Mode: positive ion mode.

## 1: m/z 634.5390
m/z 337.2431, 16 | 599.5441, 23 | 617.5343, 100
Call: Best ion formula, uncertain: C39H72NO5+. RT = 21.5 min.
Peak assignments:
- 617.5343: C39H71NO4+•

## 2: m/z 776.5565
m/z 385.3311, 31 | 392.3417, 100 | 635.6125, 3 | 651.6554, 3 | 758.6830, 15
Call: Ion formula C45H79NO7P+; adduct and structure open. Likely class: Glycerophospholipids. A better scan would help confirm this. RT = 21.6 min.
Peak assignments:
- 385.3311: C23H45O4+

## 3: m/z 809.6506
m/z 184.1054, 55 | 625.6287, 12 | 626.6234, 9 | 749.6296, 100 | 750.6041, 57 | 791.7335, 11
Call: Probably SM 42:4;O2, C47H89N2O6P, as [M+H]+. A better scan would help confirm this. RT = 21.3 min.
Peak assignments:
- 750.6041: C44H83N2O5P+•
- 749.6296: C45H86N2O4P+ (loss of C2H4O2)
- 626.6234: C43H80NO+
- 625.6287: C44H81O+

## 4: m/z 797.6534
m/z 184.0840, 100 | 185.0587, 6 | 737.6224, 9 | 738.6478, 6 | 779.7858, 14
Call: Tentatively the lipid SM 41:3;O2 (C46H89N2O6P, [M+H]+). A better scan would help confirm this. RT = 21.6 min.
Peak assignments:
- 737.6224: C45H86O5P+ (loss of CH4N2O)
- 185.0587: C12H9O2+
- 184.0840: C8H12N2O3+•

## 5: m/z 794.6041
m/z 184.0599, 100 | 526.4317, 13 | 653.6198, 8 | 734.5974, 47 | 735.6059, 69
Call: Likely formula C46H84NO7P ([M+H]+, ion C46H85NO7P+). Likely class: Glycerophospholipids. A better scan would help confirm this. RT = 21.7 min.
Peak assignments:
- 735.6059: C45H84O5P+ (loss of CHNO2)
- 734.5974: C45H83O5P+•
- 653.6198: C45H81O2+
- 184.0599: C8H10NO4+

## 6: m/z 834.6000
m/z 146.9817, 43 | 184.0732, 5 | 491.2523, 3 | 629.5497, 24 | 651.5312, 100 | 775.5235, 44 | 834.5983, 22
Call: Best ion formula, uncertain: C46H86NNaO8P+. Likely class: Glycerophospholipids. RT = 21.6 min.
Peak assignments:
- 834.5983: C46H86NNaO8P+ (precursor)
- 775.5235: C43H77NaO8P+ (loss of C3H9N)
- 629.5497: C41H73O4+
- 146.9817: C2H5NaO4P+

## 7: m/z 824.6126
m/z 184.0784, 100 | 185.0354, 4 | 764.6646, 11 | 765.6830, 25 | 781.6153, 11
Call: Best ion formula, uncertain: C47H87NO8P+. Much of the strong signal is not assigned to this ion. RT = 21.6 min

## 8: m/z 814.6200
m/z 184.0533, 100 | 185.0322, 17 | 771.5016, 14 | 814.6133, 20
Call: Best ion formula, uncertain: C46H87NO8P+. What was isolated is the M+2 isotope of that ion. RT = 21.7 min

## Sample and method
Mass spectrometer: LTQ Velos ETD
Study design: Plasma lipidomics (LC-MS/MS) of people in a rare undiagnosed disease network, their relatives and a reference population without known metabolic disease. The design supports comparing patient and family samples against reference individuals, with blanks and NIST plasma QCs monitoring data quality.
Method: LC-MS/MS lipidomics positive mode
Run type: pooled QC
Study: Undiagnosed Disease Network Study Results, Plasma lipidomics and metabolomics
